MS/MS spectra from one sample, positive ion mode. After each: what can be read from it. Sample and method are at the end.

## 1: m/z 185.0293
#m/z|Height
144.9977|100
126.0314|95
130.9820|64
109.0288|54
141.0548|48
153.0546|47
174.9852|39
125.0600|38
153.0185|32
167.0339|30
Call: No confident formula. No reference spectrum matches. The spectrum may be mixed. Retention time: 45 s. Collision energy 40.

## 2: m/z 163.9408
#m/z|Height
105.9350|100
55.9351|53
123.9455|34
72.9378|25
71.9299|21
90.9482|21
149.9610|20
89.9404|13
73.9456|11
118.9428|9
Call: Likely inorganic or metal-containing ion. The spectrum may be mixed. Retention time: 45 s. Collision energy 40.

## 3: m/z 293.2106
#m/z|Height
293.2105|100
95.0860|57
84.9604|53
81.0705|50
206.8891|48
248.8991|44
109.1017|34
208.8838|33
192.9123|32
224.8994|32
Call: Best ion formula, uncertain: C18H29O3+. The spectrum may be mixed. Retention time: 46 s. Collision energy 40.

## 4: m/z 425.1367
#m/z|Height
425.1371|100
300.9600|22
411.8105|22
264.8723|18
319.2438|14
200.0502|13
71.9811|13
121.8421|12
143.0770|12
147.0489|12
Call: Best ion formula, uncertain: C22H26KO6+. Another ion of the same compound would help confirm this. Much of the strong signal is not assigned to this ion. Retention time: 46 s. Collision energy 40.

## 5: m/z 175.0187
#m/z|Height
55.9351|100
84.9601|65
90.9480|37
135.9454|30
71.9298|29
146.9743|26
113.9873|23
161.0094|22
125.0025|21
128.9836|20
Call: Likely inorganic or metal-containing ion. The spectrum may be mixed. Retention time: 48 s. Collision energy 40.

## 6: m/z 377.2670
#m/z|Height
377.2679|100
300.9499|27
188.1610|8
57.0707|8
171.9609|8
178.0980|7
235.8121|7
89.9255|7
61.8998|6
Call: Best ion formula, uncertain: C23H37O4+. Possibly formed in the source. Retention time: 49 s. Collision energy 40.

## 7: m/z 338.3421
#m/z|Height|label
215.2689|100|
338.3417|70|precursor
69.0704|28|C5H9+
300.9714|27|
55.0549|23|C4H7+
95.0859|23|C7H11+
83.0857|21|C6H11+
81.0704|21|C6H9+
215.2440|19|
67.0547|18|C5H7+
Call: Composition C22H44NO+; not identified further. Retention time: 50 s. Collision energy 40.

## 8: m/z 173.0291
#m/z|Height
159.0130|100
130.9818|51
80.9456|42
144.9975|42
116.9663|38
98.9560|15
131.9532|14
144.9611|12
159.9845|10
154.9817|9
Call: Likely magnesium adduct ion: MgC4H6N4ONa+. The spectrum may be mixed. Retention time: 53 s. Collision energy 40.

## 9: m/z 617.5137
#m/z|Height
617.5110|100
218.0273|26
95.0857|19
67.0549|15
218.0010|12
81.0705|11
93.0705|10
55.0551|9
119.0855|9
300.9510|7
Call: Small ions: 119.0855 C9H11+, 95.0857 C7H11+, 93.0705 C7H9+, 81.0705 C6H9+, 67.0549 C5H7+, 55.0551 C4H7+. No confident formula. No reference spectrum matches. Retention time: 54 s. Collision energy 40.

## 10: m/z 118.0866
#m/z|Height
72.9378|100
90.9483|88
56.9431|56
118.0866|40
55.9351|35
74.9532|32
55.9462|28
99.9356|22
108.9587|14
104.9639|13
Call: Likely inorganic or metal-containing ion. Retention time: 54 s. Collision energy 40.

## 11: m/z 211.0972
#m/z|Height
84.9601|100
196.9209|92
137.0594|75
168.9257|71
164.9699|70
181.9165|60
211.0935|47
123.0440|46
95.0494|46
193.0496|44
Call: Small ions: 95.0494 C6H7O+. No confident formula. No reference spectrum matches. The spectrum may be mixed. Retention time: 54 s. Collision energy 40.

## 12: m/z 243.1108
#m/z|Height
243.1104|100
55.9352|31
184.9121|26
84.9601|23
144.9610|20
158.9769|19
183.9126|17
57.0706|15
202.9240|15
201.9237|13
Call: Composition C12H16N2NaO2+; not identified further. Another ion of the same compound would help confirm this. Much of the strong signal is not assigned to this ion. The spectrum may be mixed. Retention time: 56 s. Collision energy 40.

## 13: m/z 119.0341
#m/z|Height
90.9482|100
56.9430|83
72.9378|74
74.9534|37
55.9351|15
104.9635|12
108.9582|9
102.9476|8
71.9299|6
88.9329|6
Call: Likely inorganic or metal-containing ion. The spectrum may be mixed. Retention time: 57 s. Collision energy 40.

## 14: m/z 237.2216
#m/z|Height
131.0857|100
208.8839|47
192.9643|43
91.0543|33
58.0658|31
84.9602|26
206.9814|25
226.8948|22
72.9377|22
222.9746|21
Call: No confident formula. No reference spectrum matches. The spectrum may be mixed. Retention time: 58 s. Collision energy 40.

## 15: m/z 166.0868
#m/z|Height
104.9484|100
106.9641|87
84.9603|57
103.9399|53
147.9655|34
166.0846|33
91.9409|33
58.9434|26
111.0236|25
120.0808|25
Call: Small ions: 120.0808 C8H10N+. Possible markers: 120.0808 (phenylalanine immonium). No confident formula. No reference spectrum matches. The spectrum may be mixed. Retention time: 59 s. Collision energy 40.

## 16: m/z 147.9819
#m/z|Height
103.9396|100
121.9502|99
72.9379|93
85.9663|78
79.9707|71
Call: Likely inorganic or metal-containing ion. The spectrum may be mixed. Retention time: 59 s. Collision energy 40.

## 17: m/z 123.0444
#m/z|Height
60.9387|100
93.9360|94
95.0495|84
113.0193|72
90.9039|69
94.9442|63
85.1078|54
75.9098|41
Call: Composition C7H7O2+; not identified further. Possibly formed in the source. Much of the strong signal is not assigned to this ion. Retention time: 60 s. Collision energy 40.

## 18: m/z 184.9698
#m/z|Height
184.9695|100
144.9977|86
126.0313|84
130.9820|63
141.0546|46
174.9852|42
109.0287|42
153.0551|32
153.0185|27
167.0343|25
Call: No confident formula. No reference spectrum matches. The spectrum may be mixed. Retention time: 60 s. Collision energy 40.

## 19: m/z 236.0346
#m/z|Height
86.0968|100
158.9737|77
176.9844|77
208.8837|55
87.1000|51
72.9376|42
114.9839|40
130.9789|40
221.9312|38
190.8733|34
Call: Likely inorganic or metal-containing ion. The spectrum may be mixed. Retention time: 62 s. Collision energy 40.

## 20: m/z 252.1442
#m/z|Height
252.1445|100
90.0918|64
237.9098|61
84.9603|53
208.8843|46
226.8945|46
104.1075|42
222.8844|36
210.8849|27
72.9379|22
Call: Losses from the precursor: C6H10O5 to 90.0918. Small ions: 104.1075 C5H14NO+, 90.0918 C4H12NO+. Possible markers: 104.1075 (choline). No confident formula. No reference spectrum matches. The spectrum may be mixed. Retention time: 62 s. Collision energy 40.

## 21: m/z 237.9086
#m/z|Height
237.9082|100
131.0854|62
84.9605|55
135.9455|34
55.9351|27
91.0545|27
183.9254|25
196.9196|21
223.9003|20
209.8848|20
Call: Likely inorganic or metal-containing ion. The spectrum may be mixed. Retention time: 63 s. Collision energy 40.

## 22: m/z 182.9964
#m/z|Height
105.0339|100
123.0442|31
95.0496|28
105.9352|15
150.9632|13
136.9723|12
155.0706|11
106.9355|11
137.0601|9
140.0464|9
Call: No confident formula. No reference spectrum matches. The spectrum may be mixed. Retention time: 64 s. Collision energy 40.

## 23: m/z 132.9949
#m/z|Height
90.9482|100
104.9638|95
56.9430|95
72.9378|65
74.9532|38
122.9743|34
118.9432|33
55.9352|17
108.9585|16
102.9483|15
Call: Likely inorganic or metal-containing ion. The spectrum may be mixed. Retention time: 64 s. Collision energy 40.

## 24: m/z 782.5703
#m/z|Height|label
184.0737|100|C5H15NO4P+
214.0740|50|
214.1003|32|
300.9749|22|
86.0969|19|C5H12N+
125.0001|18|C2H6O4P+
300.9371|9|
146.9824|7|
266.9134|6|
743.1461|5|
Call: C44H81NO8P+; most likely C44H80NO8P as [M+H]+. No structure assigned. Retention time: 64 s. Collision energy 40.

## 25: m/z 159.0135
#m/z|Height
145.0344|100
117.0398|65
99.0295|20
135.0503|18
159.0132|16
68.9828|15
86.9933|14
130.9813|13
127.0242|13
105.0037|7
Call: Likely inorganic or metal-containing ion. A better scan would help confirm this. The spectrum may be mixed. Retention time: 66 s. Collision energy 40.

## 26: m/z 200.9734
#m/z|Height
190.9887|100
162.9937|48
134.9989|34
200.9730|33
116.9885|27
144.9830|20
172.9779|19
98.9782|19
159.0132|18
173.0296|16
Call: Losses from the precursor: CO to 172.9779. No confident formula. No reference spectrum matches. Retention time: 67 s. Collision energy 40.

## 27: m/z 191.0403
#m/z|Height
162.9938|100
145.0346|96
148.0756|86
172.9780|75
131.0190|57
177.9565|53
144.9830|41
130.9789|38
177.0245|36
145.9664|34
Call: Losses from the precursor: CH2O2 to 145.0346, C2H4O2 to 131.0190. No confident formula. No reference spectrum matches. The spectrum may be mixed. Retention time: 67 s. Collision energy 40.

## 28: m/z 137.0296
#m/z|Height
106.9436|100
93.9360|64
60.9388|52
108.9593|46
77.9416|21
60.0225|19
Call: Likely inorganic or metal-containing ion. Retention time: 68 s. Collision energy 40.

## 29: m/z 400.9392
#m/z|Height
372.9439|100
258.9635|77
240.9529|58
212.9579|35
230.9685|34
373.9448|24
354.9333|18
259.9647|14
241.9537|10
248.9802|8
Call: Likely inorganic or metal-containing ion. Retention time: 68 s. Collision energy 40.

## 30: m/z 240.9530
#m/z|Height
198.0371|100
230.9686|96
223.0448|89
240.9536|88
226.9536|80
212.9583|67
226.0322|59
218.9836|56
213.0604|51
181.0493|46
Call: Losses from the precursor: CO to 212.9583. No confident formula. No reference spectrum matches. The spectrum may be mixed. Retention time: 68 s. Collision energy 40.

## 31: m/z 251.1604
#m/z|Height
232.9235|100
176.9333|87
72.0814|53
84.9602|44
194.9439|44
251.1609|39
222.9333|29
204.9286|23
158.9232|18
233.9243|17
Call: Small ions: 72.0814 C4H10N+. No confident formula. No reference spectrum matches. The spectrum may be mixed. Retention time: 69 s. Collision energy 40.

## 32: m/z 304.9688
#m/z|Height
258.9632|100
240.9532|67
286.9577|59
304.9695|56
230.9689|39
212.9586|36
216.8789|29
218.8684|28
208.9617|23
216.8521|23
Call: Likely inorganic or metal-containing ion. Retention time: 70 s. Collision energy 40.

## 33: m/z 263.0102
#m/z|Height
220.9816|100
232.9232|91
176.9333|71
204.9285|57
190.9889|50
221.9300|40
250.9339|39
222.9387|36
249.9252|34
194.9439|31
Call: Likely inorganic or metal-containing ion. The spectrum may be mixed. Retention time: 70 s. Collision energy 40.

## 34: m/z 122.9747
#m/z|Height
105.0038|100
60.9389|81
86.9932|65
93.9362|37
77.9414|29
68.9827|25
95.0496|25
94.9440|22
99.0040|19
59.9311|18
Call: Likely inorganic or metal-containing ion. The spectrum may be mixed. Retention time: 70 s. Collision energy 40.

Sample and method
Source: Triticum aestivum
Mass spectrometer: Thermo Q Exactive HF-X Orbitrap
Strain: Zhoumai 22
Material: grain
Extract: 80% methanol
Method: positive polarity, C18
Run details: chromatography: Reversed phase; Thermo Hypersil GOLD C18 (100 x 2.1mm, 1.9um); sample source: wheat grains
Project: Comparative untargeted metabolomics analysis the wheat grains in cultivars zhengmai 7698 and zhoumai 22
